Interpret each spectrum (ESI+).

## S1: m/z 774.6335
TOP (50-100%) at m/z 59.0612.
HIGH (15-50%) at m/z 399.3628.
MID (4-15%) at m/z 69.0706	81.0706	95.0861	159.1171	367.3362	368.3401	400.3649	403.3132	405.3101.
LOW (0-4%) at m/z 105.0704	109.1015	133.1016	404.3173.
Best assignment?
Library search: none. Formula: undetermined. Small ions: 159.1171 C12H15+, 95.0861 C7H11+, 81.0706 C6H9+, 59.0612 C2H7N2+. Retention time: 15.9 min.

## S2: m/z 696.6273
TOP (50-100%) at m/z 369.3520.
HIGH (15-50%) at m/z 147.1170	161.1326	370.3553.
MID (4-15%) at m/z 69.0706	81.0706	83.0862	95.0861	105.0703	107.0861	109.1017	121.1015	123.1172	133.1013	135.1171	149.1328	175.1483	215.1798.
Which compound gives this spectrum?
C46H82NO3+; most likely C46H78O3 as [M+NH4]+. No structure assigned. Estimated probability 0.73. Retention time: 16.1 min.
Assigned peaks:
  69.0706: C5H9+
  81.0706: C6H9+
  83.0862: C6H11+
  95.0861: C7H11+
  105.0703: C8H9+
  107.0861: C8H11+
  109.1017: C8H13+
  121.1015: C9H13+
  123.1172: C9H15+
  133.1013: C10H13+
  135.1171: C10H15+
  147.1170: C11H15+
  149.1328: C11H17+
  161.1326: C12H17+
  175.1483: C13H19+
  215.1798: C16H23+
  369.3520: C27H45+

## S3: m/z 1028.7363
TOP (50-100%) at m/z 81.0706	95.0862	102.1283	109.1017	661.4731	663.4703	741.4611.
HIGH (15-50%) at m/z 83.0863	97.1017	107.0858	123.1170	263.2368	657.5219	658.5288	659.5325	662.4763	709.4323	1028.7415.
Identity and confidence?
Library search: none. Formula: undetermined. Small ions: 123.1170 C9H15+, 109.1017 C8H13+, 107.0858 C8H11+, 102.1283 C6H16N+, 97.1017 C7H13+, 95.0862 C7H11+, 83.0863 C6H11+, 81.0706 C6H9+. Retention time: 16.0 min.

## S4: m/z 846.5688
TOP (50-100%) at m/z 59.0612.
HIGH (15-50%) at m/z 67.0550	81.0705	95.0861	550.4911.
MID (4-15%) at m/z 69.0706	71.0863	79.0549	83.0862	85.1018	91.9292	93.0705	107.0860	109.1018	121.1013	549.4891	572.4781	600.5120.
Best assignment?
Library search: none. Formula: undetermined. Small ions: 121.1013 C9H13+, 109.1018 C8H13+, 107.0860 C8H11+, 95.0861 C7H11+, 93.0705 C7H9+, 85.1018 C6H13+, 83.0862 C6H11+, 81.0705 C6H9+, 79.0549 C6H7+, 71.0863 C5H11+, 69.0706 C5H9+, 67.0550 C5H7+, 59.0612 C2H7N2+. Retention time: 16.0 min.

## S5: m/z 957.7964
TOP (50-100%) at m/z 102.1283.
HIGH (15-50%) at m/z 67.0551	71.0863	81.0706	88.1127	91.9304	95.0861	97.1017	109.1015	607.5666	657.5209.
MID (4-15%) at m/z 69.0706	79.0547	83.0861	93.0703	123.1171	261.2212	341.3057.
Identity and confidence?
Best ion formula, uncertain: C63H105O6+. Another ion of the same compound would help confirm this. Estimated probability 0.74. Retention time: 16.1 min.
Assigned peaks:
  67.0551: C5H7+
  69.0706: C5H9+
  71.0863: C5H11+
  79.0547: C6H7+
  81.0706: C6H9+
  83.0861: C6H11+
  93.0703: C7H9+
  95.0861: C7H11+
  97.1017: C7H13+
  109.1015: C8H13+
  123.1171: C9H15+
  261.2212: C18H29O+
  341.3057: C21H41O3+
  607.5666: C39H75O4+

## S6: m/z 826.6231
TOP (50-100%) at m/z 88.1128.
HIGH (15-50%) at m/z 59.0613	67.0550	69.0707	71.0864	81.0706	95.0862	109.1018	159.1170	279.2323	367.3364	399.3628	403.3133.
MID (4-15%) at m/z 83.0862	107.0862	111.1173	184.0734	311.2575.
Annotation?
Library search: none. Formula: undetermined. Small ions: 159.1170 C12H15+, 111.1173 C8H15+, 109.1018 C8H13+, 107.0862 C8H11+, 95.0862 C7H11+, 88.1128 C5H14N+, 83.0862 C6H11+, 81.0706 C6H9+, 71.0864 C5H11+, 69.0707 C5H9+, 67.0550 C5H7+, 59.0613 C2H7N2+. Retention time: 16.1 min.

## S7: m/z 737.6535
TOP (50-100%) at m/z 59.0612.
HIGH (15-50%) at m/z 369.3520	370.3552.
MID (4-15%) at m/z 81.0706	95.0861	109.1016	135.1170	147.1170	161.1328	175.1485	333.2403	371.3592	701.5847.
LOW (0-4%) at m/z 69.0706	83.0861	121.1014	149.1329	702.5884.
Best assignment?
Best ion formula, uncertain: C48H85N2O3+. Another ion of the same compound would help confirm this. Estimated probability 0.70. Retention time: 16.1 min.
Assigned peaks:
  59.0612: C2H7N2+
  81.0706: C6H9+
  95.0861: C7H11+
  109.1016: C8H13+
  135.1170: C10H15+
  147.1170: C11H15+
  161.1328: C12H17+
  175.1485: C13H19+
  369.3520: C27H45+

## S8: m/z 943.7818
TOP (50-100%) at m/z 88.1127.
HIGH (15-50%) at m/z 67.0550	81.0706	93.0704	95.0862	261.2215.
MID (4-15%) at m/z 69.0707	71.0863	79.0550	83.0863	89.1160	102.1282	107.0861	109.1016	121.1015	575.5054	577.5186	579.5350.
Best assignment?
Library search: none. Formula: undetermined. Small ions: 121.1015 C9H13+, 109.1016 C8H13+, 107.0861 C8H11+, 102.1282 C6H16N+, 95.0862 C7H11+, 93.0704 C7H9+, 88.1127 C5H14N+, 83.0863 C6H11+, 81.0706 C6H9+, 79.0550 C6H7+, 71.0863 C5H11+, 69.0707 C5H9+, 67.0550 C5H7+. Retention time: 16.0 min.

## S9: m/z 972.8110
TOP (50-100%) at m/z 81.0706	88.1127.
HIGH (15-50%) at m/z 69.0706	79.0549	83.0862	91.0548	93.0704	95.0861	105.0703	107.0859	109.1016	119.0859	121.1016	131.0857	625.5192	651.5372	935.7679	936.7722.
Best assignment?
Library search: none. Formula: undetermined. Small ions: 131.0857 C10H11+, 121.1016 C9H13+, 119.0859 C9H11+, 109.1016 C8H13+, 107.0859 C8H11+, 105.0703 C8H9+, 95.0861 C7H11+, 93.0704 C7H9+, 91.0548 C7H7+, 88.1127 C5H14N+, 83.0862 C6H11+, 81.0706 C6H9+, 79.0549 C6H7+, 69.0706 C5H9+. Often a marker: 91.0548 (benzyl or tropylium); isomers are possible. Retention time: 16.0 min.

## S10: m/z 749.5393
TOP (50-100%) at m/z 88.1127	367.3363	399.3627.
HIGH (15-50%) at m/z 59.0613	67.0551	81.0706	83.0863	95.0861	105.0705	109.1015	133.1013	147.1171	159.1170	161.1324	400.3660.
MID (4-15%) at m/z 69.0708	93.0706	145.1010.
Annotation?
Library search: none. Formula: undetermined. Small ions: 159.1170 C12H15+, 147.1171 C11H15+, 133.1013 C10H13+, 109.1015 C8H13+, 105.0705 C8H9+, 95.0861 C7H11+, 93.0706 C7H9+, 88.1127 C5H14N+, 83.0863 C6H11+, 81.0706 C6H9+, 69.0708 C5H9+, 67.0551 C5H7+, 59.0613 C2H7N2+. Retention time: 16.0 min.

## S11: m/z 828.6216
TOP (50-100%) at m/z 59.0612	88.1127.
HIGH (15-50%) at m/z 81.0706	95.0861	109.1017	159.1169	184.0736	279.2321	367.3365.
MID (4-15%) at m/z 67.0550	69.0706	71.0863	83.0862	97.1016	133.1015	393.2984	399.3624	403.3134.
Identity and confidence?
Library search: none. Formula: undetermined. Small ions: 159.1169 C12H15+, 133.1015 C10H13+, 109.1017 C8H13+, 97.1016 C7H13+, 95.0861 C7H11+, 88.1127 C5H14N+, 83.0862 C6H11+, 81.0706 C6H9+, 71.0863 C5H11+, 69.0706 C5H9+, 67.0550 C5H7+, 59.0612 C2H7N2+. Retention time: 16.0 min.

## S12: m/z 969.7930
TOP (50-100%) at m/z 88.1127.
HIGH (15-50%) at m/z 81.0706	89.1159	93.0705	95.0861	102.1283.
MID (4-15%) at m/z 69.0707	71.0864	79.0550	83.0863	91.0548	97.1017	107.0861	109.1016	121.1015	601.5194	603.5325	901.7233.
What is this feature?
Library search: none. Formula: undetermined. Small ions: 121.1015 C9H13+, 109.1016 C8H13+, 107.0861 C8H11+, 102.1283 C6H16N+, 97.1017 C7H13+, 95.0861 C7H11+, 93.0705 C7H9+, 91.0548 C7H7+, 88.1127 C5H14N+, 83.0863 C6H11+, 81.0706 C6H9+, 79.0550 C6H7+, 71.0864 C5H11+, 69.0707 C5H9+. Retention time: 16.0 min.

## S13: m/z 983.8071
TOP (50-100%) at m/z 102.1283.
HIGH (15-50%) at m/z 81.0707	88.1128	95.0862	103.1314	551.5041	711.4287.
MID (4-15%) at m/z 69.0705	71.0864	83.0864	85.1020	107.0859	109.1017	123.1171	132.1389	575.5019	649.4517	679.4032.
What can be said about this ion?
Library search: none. Formula: undetermined. Small ions: 132.1389 C7H18NO+, 123.1171 C9H15+, 109.1017 C8H13+, 107.0859 C8H11+, 102.1283 C6H16N+, 95.0862 C7H11+, 88.1128 C5H14N+, 85.1020 C6H13+, 83.0864 C6H11+, 81.0707 C6H9+, 71.0864 C5H11+, 69.0705 C5H9+. Retention time: 16.0 min.

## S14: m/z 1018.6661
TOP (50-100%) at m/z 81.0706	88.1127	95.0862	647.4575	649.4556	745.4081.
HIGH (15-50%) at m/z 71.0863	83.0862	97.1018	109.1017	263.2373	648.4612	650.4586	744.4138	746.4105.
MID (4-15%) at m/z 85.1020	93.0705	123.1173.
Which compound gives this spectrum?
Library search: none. Formula: undetermined. Small ions: 123.1173 C9H15+, 109.1017 C8H13+, 97.1018 C7H13+, 95.0862 C7H11+, 93.0705 C7H9+, 88.1127 C5H14N+, 85.1020 C6H13+, 83.0862 C6H11+, 81.0706 C6H9+, 71.0863 C5H11+. Retention time: 16.0 min.

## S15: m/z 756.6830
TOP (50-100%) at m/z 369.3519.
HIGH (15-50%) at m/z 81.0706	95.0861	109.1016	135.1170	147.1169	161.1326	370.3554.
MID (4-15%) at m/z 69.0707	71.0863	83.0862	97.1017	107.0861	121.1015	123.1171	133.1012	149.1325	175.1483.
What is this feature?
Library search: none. Ranked ion formulas (unconfirmed): C49H90NO4+ (score 0.28, explains 94%). Small ions: 161.1326 C12H17+, 149.1325 C11H17+, 147.1169 C11H15+, 135.1170 C10H15+, 133.1012 C10H13+, 123.1171 C9H15+, 121.1015 C9H13+, 109.1016 C8H13+, 107.0861 C8H11+, 97.1017 C7H13+, 95.0861 C7H11+, 83.0862 C6H11+, 81.0706 C6H9+, 71.0863 C5H11+, 69.0707 C5H9+. Retention time: 15.9 min.

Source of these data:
Sample origin: Homo sapiens
Instrument: Q-Exactive
Study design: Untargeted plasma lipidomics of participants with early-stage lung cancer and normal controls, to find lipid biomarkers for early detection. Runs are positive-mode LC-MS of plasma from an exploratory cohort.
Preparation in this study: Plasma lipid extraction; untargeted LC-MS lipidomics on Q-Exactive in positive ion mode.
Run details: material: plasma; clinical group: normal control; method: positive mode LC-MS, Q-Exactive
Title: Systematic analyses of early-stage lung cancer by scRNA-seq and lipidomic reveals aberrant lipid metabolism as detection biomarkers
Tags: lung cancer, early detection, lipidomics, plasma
